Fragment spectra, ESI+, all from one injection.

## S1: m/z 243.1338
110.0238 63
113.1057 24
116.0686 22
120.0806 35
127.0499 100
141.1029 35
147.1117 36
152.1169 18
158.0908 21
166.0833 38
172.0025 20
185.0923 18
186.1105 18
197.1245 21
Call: Tentative composition C11H19N2O4+. This scan alone may not settle the call. Observed at 33 s.

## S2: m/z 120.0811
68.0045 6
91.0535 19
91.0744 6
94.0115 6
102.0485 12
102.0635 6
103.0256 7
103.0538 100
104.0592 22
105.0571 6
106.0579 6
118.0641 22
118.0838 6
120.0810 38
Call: The ion is C8H10N+. This scan alone may not settle the call. (p = 0.95). Observed at 34 s.
Assigned peaks: m/z 91.0535 C7H7+ (CH3N lost); m/z 103.0538 C8H7+ (NH3 lost); m/z 120.0810 precursor

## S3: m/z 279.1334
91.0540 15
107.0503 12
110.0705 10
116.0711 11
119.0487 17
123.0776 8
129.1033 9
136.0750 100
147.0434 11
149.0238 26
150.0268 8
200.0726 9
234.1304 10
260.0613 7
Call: Tentative composition C14H19N2O4+. Likely class: Carboxylic acids and derivatives. (p = 0.56). Observed at 46 s.
Assigned peaks: m/z 91.0540 C7H7+; m/z 116.0711 C5H10NO2+; m/z 119.0487 C8H7O+; m/z 136.0750 C8H10NO+; m/z 147.0434 C9H7O2+; m/z 149.0238 C8H5O3+

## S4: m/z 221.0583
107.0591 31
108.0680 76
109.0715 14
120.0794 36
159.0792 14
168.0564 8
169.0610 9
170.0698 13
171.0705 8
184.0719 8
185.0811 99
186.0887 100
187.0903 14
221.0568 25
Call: Likely formula C10H9ClN4 ([M+H]+, ion C10H10ClN4+). (p = 0.89). Observed at 63 s.
Structure candidates for C10H9ClN4 [M+H]+, most likely first: 4-N-(6-chloropyridazin-3-yl)benzene-1,4-diamine, Nc1ccc(Nc2ccc(Cl)nn2)cc1: 0.27; 4-N-(5-chloropyrimidin-2-yl)benzene-1,4-diamine, Nc1ccc(Nc2ncc(Cl)cn2)cc1: 0.04; Nc1ccc(Nc2nccc(Cl)n2)cc1 (in silico): 0.03; something else: 0.66
Assigned peaks: m/z 107.0591 C6H7N2+; m/z 108.0680 C6H8N2+•; m/z 120.0794 C8H10N+; m/z 159.0792 C9H9N3+•; m/z 170.0698 C10H8N3+ (H2ClN lost); m/z 185.0811 C10H9N4+ (HCl lost); m/z 186.0887 C10H10N4+•; m/z 221.0568 precursor

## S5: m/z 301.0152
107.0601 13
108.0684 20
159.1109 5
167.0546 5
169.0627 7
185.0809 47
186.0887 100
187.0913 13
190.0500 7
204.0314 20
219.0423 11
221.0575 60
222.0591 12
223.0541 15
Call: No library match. Ranked ion formulas (unconfirmed): C10H10ClN4O3S+ 0.15. Precursor loses SO3 to 221.0575. Observed at 42 s.

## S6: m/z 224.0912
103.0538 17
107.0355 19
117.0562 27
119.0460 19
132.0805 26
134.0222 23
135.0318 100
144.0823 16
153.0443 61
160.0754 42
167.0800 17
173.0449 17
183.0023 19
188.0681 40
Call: Likely formula C11H13NO4 ([M+H]+, ion C11H14NO4+). Observed at 74 s.

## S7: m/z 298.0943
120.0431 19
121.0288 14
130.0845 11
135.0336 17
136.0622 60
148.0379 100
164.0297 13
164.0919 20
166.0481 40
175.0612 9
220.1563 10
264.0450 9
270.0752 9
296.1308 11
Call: Tentative composition C11H16N5O3S+. This scan alone may not settle the call. (p = 0.72). Observed at 72 s.
Assigned peaks: m/z 120.0431 C7H6NO+; m/z 121.0288 C7H5O2+; m/z 148.0379 C8H6NO2+; m/z 164.0919 C7H10N5+; m/z 175.0612 C8H7N4O+

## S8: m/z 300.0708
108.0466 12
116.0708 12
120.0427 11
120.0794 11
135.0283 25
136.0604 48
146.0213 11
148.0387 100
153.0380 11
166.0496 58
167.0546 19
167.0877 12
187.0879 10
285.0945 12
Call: Tentative composition C12H14NO8+. (p = 0.70). Observed at 74 s.
Assigned peaks: m/z 116.0708 C5H10NO2+; m/z 120.0794 C8H10N+; m/z 135.0283 C4H7O5+; m/z 136.0604 C4H10NO4+; m/z 148.0387 C8H6NO2+; m/z 153.0380 C4H9O6+; m/z 166.0496 C8H8NO3+

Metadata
Organisms in the study include: Homo sapiens, Rattus norvegicus
Acquired on: maXis
Preparation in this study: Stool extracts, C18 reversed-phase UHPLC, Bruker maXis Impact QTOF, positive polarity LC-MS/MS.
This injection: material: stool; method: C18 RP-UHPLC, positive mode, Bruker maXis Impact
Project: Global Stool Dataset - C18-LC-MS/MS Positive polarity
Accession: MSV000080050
